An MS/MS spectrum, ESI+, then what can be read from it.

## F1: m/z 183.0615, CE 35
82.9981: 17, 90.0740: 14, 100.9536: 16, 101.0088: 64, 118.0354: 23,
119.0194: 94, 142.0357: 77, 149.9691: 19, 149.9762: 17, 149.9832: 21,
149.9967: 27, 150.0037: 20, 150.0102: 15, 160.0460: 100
Reads as magnesium adduct ion (MgC6H11N2O3+). A better scan would help confirm this. It comes off at 840 s.

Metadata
Species: Vibrio cholerae
Instrument: Thermo Fusion Orbitrap
This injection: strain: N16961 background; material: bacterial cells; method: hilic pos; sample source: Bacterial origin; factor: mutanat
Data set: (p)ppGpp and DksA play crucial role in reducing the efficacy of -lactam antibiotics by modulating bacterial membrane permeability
